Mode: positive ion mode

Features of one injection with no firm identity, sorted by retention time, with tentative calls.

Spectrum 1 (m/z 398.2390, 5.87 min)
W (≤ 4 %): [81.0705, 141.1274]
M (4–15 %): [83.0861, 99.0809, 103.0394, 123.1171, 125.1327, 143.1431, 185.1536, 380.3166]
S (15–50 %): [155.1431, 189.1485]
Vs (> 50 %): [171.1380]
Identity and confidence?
Ranked ion formulas (unconfirmed): C17H36NO9+ 0.70. If right, neutral C17H32O9, [M+NH4]+. Under C17H36NO9+: fragment formulas: 189.1485 C10H21O3+, 185.1536 C11H21O2+, 171.1380 C10H19O2+, 155.1431 C10H19O+, 143.1431 C9H19O+, 125.1327 C9H17+, 123.1171 C9H15+, 103.0394 C4H7O3+, 99.0809 C6H11O+, 83.0861 C6H11+.

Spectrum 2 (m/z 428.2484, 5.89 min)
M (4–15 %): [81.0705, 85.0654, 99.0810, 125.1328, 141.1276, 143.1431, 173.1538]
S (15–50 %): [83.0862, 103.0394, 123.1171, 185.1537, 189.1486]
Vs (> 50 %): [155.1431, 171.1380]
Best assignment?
Ranked ion formulas (unconfirmed): C18H38NO10+ 0.80. If right, neutral C18H34O10, [M+NH4]+. Under C18H38NO10+: peaks explained: 189.1486 C10H21O3+, 185.1537 C11H21O2+, 173.1538 C10H21O2+, 171.1380 C10H19O2+, 155.1431 C10H19O+, 143.1431 C9H19O+, 141.1276 C9H17O+, 125.1328 C9H17+, 123.1171 C9H15+, 103.0394 C4H7O3+, 99.0810 C6H11O+, 85.0654 C5H9O+, 83.0862 C6H11+, 81.0705 C6H9+.

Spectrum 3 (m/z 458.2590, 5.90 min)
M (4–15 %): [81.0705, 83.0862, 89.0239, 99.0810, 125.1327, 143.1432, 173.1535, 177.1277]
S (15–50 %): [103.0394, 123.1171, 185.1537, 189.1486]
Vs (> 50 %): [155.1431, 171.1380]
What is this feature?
Tentative composition C19H40NO11+. This spectrum alone may not be enough to confirm it.
Peak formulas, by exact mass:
81.0705 = C6H9+
83.0862 = C6H11+
89.0239 = C3H5O3+
99.0810 = C6H11O+
103.0394 = C4H7O3+
123.1171 = C9H15+
125.1327 = C9H17+
143.1432 = C9H19O+
155.1431 = C10H19O+
171.1380 = C10H19O2+
173.1535 = C10H21O2+
177.1277 = C12H17O+
185.1537 = C11H21O2+
189.1486 = C10H21O3+

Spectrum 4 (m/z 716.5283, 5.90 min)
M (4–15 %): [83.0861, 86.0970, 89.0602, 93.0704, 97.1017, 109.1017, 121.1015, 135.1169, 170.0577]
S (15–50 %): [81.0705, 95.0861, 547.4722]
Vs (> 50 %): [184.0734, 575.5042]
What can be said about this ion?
By mass alone: 135.1169 C10H15+, 121.1015 C9H13+, 109.1017 C8H13+, 97.1017 C7H13+, 95.0861 C7H11+, 93.0704 C7H9+, 89.0602 C4H9O2+, 86.0970 C5H12N+, 83.0861 C6H11+, 81.0705 C6H9+.

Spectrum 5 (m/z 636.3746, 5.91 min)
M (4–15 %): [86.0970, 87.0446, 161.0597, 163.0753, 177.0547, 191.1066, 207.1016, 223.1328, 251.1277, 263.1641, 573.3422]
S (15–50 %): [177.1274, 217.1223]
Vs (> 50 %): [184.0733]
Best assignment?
By mass alone: 87.0446 C4H7O2+, 86.0970 C5H12N+.

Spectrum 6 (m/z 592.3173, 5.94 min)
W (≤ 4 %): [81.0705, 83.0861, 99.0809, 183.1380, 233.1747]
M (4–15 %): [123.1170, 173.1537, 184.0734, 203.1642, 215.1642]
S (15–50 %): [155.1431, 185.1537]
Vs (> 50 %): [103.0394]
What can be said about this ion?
Tentative composition C24H50NO15+.
Peak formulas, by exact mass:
103.0394 = C4H7O3+
123.1170 = C9H15+
155.1431 = C10H19O+
173.1537 = C10H21O2+
185.1537 = C11H21O2+
203.1642 = C11H23O3+
215.1642 = C12H23O3+

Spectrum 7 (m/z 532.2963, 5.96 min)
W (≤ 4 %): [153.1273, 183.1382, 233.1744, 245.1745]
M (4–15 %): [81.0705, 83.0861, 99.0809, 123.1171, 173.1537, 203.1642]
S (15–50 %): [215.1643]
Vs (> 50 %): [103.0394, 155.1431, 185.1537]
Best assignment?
Ranked ion formulas (unconfirmed): C22H46NO13+ 0.64. If right, neutral C22H42O13, [M+NH4]+. Under C22H46NO13+: main product ions: 215.1643 C12H23O3+, 203.1642 C11H23O3+, 185.1537 C11H21O2+, 173.1537 C10H21O2+, 155.1431 C10H19O+, 123.1171 C9H15+, 103.0394 C4H7O3+, 99.0809 C6H11O+, 83.0861 C6H11+, 81.0705 C6H9+.

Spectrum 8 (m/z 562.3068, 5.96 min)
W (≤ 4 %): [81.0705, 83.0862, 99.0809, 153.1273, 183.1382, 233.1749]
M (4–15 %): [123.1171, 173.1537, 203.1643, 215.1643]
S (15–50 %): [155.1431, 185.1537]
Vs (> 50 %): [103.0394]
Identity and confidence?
Ranked ion formulas (unconfirmed): C23H48NO14+ 0.52; C36H40N3O3+ 0.13. If right, neutral C23H44O14, [M+NH4]+. Under C23H48NO14+: fragment formulas: 215.1643 C12H23O3+, 203.1643 C11H23O3+, 185.1537 C11H21O2+, 173.1537 C10H21O2+, 155.1431 C10H19O+, 123.1171 C9H15+, 103.0394 C4H7O3+.

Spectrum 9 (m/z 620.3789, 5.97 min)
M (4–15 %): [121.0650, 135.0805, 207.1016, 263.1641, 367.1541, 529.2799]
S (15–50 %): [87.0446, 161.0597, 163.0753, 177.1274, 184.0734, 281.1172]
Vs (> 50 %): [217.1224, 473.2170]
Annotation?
C34H54NO9+; most likely C34H50O9 as [M+NH4]+. No structure assigned.
Peak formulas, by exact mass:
87.0446 = C4H7O2+
121.0650 = C8H9O+
135.0805 = C9H11O+
161.0597 = C10H9O2+
163.0753 = C10H11O2+
177.1274 = C12H17O+
184.0734 = C9H12O4+•
207.1016 = C12H15O3+
217.1224 = C14H17O2+
281.1172 = C18H17O3+

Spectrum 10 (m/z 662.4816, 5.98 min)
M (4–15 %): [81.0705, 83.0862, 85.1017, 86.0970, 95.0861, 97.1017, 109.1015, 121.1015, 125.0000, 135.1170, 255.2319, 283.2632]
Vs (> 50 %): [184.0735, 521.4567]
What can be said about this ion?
By mass alone: 121.1015 C9H13+, 109.1015 C8H13+, 97.1017 C7H13+, 95.0861 C7H11+, 86.0970 C5H12N+, 83.0862 C6H11+, 81.0705 C6H9+.

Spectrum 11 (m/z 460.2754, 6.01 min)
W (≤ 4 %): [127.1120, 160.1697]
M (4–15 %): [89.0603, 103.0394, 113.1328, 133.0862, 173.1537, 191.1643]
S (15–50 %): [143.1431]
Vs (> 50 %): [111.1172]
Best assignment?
Tentative composition C19H42NO11+. This scan alone may not settle the call.
Candidates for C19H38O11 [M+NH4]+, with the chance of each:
O=COCCOCCOCCOCCOCCOCCOCCOCCOCCO (in silico), p=0.10
something else, p=0.90
Peak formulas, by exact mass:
89.0603 = C4H9O2+
103.0394 = C4H7O3+
111.1172 = C8H15+
113.1328 = C8H17+
133.0862 = C6H13O3+
143.1431 = C9H19O+
173.1537 = C10H21O2+
191.1643 = C10H23O3+

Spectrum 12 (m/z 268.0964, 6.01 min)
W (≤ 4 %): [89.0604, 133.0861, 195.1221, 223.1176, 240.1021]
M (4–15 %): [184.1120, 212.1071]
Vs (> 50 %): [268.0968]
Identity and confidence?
Ion formula C16H14NO3+; adduct and structure open. Likely class: Coumarins and derivatives.
Candidates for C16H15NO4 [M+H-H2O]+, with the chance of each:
Coumarin 343, O=C(O)c1cc2cc3c4c(c2oc1=O)CCCN4CCC3, p=0.30
something else, p=0.70
Peak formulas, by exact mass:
184.1120 = C13H14N+
212.1071 = C14H14NO+
240.1021 = C15H14NO2+
268.0968 = precursor

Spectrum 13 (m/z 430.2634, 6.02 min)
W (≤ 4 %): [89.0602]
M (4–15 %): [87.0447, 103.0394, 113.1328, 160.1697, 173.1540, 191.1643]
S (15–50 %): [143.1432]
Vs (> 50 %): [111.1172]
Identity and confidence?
Tentative composition C18H40NO10+. Another ion of the same compound would help confirm this.
Peak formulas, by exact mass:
87.0447 = C4H7O2+
103.0394 = C4H7O3+
111.1172 = C8H15+
113.1328 = C8H17+
143.1432 = C9H19O+
160.1697 = C9H22NO+
173.1540 = C10H21O2+
191.1643 = C10H23O3+

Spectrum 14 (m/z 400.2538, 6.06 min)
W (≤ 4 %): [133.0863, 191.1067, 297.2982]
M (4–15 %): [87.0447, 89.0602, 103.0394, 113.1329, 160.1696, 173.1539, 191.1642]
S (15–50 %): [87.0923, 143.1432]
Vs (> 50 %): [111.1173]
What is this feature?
Ranked ion formulas (unconfirmed): C17H38NO9+ 0.51. Under C17H38NO9+: assigned ions: 191.1642 C10H23O3+, 173.1539 C10H21O2+, 160.1696 C9H22NO+, 143.1432 C9H19O+, 113.1329 C8H17+, 111.1173 C8H15+, 103.0394 C4H7O3+, 89.0602 C4H9O2+, 87.0447 C4H7O2+.

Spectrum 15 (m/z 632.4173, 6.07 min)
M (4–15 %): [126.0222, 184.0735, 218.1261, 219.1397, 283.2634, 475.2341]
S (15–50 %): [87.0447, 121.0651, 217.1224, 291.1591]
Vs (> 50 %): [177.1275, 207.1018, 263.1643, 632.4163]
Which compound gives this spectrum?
C36H58NO8+; most likely C36H54O8 as [M+NH4]+. No structure assigned.
Candidates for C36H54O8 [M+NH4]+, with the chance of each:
Cc1cc(CCC(=O)OCCOCCCCOCCOC(=O)CCc2cc(C)c(O)c(C(C)(C)C)c2)cc(C(C)(C)C)c1O (in silico), p=0.16
something else, p=0.84
Peak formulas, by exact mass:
87.0447 = C4H7O2+
121.0651 = C8H9O+
177.1275 = C12H17O+
184.0735 = C9H12O4+•
207.1018 = C12H15O3+
217.1224 = C14H17O2+
219.1397 = C14H19O2+
263.1643 = C16H23O3+
283.2634 = C18H35O2+
291.1591 = C17H23O4+
475.2341 = C26H35O8+
632.4163 = precursor

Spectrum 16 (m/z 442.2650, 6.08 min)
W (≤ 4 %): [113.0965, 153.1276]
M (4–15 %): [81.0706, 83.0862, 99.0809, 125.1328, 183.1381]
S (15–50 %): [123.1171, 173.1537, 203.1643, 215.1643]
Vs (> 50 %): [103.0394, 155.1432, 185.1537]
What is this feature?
C19H40NO10+; most likely C19H36O10 as [M+NH4]+. No structure assigned.
Peak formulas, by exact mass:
81.0706 = C6H9+
83.0862 = C6H11+
99.0809 = C6H11O+
103.0394 = C4H7O3+
123.1171 = C9H15+
125.1328 = C9H17+
155.1432 = C10H19O+
173.1537 = C10H21O2+
183.1381 = C11H19O2+
185.1537 = C11H21O2+
203.1643 = C11H23O3+
215.1643 = C12H23O3+

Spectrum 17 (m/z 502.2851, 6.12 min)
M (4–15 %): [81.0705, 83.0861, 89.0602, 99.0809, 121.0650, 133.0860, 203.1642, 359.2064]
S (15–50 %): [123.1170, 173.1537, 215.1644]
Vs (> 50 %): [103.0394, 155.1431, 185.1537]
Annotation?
C21H44NO12+; most likely C21H40O12 as [M+NH4]+. No structure assigned.
Peak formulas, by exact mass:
81.0705 = C6H9+
83.0861 = C6H11+
89.0602 = C4H9O2+
99.0809 = C6H11O+
103.0394 = C4H7O3+
121.0650 = C8H9O+
123.1170 = C9H15+
133.0860 = C6H13O3+
155.1431 = C10H19O+
173.1537 = C10H21O2+
185.1537 = C11H21O2+
203.1642 = C11H23O3+
215.1644 = C12H23O3+
359.2064 = C18H31O7+

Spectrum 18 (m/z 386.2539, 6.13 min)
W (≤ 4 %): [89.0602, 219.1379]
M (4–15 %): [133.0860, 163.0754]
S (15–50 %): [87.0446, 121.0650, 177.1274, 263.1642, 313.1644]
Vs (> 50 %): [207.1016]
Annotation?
Likely Cc1cc(CCC(=O)OCCOCCOCCO)cc(C(C)(C)C)c1O (C20H32O6, [M+NH4]+). Likely class: Benzene and substituted derivatives.
Candidates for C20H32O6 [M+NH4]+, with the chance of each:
Cc1cc(CCC(=O)OCCOCCOCCO)cc(C(C)(C)C)c1O, p=0.80
something else, p=0.20
Peak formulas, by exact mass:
87.0446 = C4H7O2+
121.0650 = C8H9O+
133.0860 = C6H13O3+ (piece *CCOCCOCCO)
163.0754 = C10H11O2+
177.1274 = C12H17O+ (piece *Cc1cc(C)c(O)c(C(C)(C)C)c1)
207.1016 = C12H15O3+

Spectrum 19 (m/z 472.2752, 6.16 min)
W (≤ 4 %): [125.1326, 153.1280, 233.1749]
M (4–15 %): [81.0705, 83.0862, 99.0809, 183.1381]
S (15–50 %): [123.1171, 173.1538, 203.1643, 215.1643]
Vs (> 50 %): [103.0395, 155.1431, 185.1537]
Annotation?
C20H42NO11+; most likely C20H38O11 as [M+NH4]+. No structure assigned.
Peak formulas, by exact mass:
81.0705 = C6H9+
83.0862 = C6H11+
99.0809 = C6H11O+
103.0395 = C4H7O3+
123.1171 = C9H15+
155.1431 = C10H19O+
173.1538 = C10H21O2+
183.1381 = C11H19O2+
185.1537 = C11H21O2+
203.1643 = C11H23O3+
215.1643 = C12H23O3+

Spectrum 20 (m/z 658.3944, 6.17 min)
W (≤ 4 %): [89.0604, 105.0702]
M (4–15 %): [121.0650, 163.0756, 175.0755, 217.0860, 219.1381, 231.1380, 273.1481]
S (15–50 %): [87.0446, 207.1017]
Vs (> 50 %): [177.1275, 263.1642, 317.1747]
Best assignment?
Tentative composition C37H56NO9+.
Peak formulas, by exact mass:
87.0446 = C4H7O2+
121.0650 = C8H9O+
163.0756 = C10H11O2+
175.0755 = C11H11O2+
177.1275 = C12H17O+
207.1017 = C12H15O3+
217.0860 = C13H13O3+
219.1381 = C14H19O2+
231.1380 = C15H19O2+
263.1642 = C16H23O3+
317.1747 = C19H25O4+

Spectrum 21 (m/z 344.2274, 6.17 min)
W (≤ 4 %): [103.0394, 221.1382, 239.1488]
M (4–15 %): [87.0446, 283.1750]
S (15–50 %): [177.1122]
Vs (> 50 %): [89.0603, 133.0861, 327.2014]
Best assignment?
[M+NH4]+ of C14H30O8; best candidate, uncertain: heptaethylene glycol, OCCOCCOCCOCCOCCOCCOCCO. Likely class: Organooxygen compounds.
Candidates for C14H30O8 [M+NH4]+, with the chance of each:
heptaethylene glycol, OCCOCCOCCOCCOCCOCCOCCO, p=0.62
something else, p=0.38
Peak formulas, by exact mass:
87.0446 = C4H7O2+
89.0603 = C4H9O2+
133.0861 = C6H13O3+
177.1122 = C8H17O4+
327.2014 = C14H31O8+

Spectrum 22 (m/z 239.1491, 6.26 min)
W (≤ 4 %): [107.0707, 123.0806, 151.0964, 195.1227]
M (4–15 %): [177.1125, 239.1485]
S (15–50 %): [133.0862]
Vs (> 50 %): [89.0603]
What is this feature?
Likely pentaethylene glycol, OCCOCCOCCOCCOCCO (C10H22O6, [M+H]+). Likely class: Organooxygen compounds.
Candidates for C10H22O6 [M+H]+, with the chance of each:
pentaethylene glycol, OCCOCCOCCOCCOCCO, p=0.72
something else, p=0.28
Peak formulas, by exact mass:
89.0603 = C4H9O2+ (piece *CCOCCO)
133.0862 = C6H13O3+ (piece *CCOCCOCCO)
177.1125 = C8H17O4+ (piece *CCOCCOCCOCCO)
239.1485 = precursor

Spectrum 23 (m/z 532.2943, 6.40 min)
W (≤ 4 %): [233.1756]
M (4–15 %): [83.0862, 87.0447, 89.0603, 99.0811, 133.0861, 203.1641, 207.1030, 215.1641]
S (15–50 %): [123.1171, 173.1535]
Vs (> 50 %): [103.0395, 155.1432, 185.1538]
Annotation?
By mass alone: 133.0861 C6H13O3+, 123.1171 C9H15+, 103.0395 C4H7O3+, 89.0603 C4H9O2+, 87.0447 C4H7O2+, 83.0862 C6H11+.

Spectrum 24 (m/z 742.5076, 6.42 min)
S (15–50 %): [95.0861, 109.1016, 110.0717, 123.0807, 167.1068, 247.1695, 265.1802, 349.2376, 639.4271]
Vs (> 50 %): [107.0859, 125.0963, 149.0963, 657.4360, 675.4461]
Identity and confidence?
Likely Nigericin, COC1CC(CC2CCC(C)C(C(C)C(=O)O)O2)OC2(OC(C)(C3CCC(C)(C4OC(C5OC(O)(CO)C(C)CC5C)CC4C)O3)CC2C)C1C or a close isomer (C40H68O11, [M+NH4]+).
Candidates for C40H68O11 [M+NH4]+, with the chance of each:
Nigericin, COC1CC(CC2CCC(C)C(C(C)C(=O)O)O2)OC2(OC(C)(C3CCC(C)(C4OC(C5OC(O)(CO)C(C)CC5C)CC4C)O3)CC2C)C1C, p=0.34
Abierixin, COC1CC(CC(O)CCC(C)C=C(C)C(=O)O)OC2(OC(C)(C3CCC(C)(C4OC(C5OC(O)(CO)C(C)CC5C)CC4C)O3)CC2C)C1C, p=0.12
CC1CC(C)C(O)(CO)OC1C1CC(C)C(C2(C)CCC(C3(C)CC(C)C4(OC(CC5CCC(C)C(C(C)C(=O)O)O5)CC(CO)C4C)O3)O2)O1, p=0.04
something else, p=0.50
Peak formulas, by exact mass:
95.0861 = C7H11+
107.0859 = C8H11+
109.1016 = C8H13+
123.0807 = C8H11O+
125.0963 = C8H13O+
149.0963 = C10H13O+
167.1068 = C10H15O2+
247.1695 = C16H23O2+
265.1802 = C16H25O3+
349.2376 = C21H33O4+
639.4271 = C39H59O7+
657.4360 = C39H61O8+

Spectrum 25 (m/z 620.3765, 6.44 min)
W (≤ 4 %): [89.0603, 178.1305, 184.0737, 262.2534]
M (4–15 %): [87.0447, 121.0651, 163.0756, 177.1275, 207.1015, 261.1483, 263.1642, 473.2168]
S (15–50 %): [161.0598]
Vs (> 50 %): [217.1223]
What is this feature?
C34H54NO9+; most likely C34H50O9 as [M+NH4]+. No structure assigned.
Peak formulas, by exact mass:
87.0447 = C4H7O2+
121.0651 = C8H9O+
161.0598 = C10H9O2+
163.0756 = C10H11O2+
177.1275 = C12H17O+
207.1015 = C12H15O3+
217.1223 = C14H17O2+
263.1642 = C16H23O3+

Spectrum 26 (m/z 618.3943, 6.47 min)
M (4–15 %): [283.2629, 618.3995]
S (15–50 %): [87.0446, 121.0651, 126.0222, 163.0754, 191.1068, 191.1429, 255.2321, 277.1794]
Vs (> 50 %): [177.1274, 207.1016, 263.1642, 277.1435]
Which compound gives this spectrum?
By mass alone: 121.0651 C8H9O+, 87.0446 C4H7O2+.

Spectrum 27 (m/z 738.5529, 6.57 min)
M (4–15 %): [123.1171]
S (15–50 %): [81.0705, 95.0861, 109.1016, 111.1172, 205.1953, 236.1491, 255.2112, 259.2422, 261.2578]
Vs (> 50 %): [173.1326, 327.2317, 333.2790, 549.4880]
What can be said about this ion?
By mass alone: 173.1326 C13H17+, 123.1171 C9H15+, 111.1172 C8H15+, 109.1016 C8H13+, 95.0861 C7H11+, 81.0705 C6H9+.

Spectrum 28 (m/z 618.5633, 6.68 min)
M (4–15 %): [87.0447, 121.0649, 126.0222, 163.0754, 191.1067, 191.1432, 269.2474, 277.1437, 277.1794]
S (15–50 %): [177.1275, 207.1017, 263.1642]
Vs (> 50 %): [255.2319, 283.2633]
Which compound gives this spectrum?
By mass alone: 121.0649 C8H9O+, 87.0447 C4H7O2+.

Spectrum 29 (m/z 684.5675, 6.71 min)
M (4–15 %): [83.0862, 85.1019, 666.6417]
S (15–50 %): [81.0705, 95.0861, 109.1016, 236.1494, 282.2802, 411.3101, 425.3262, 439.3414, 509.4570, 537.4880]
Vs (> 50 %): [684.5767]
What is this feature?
By mass alone: 109.1016 C8H13+, 95.0861 C7H11+, 85.1019 C6H13+, 83.0862 C6H11+, 81.0705 C6H9+.
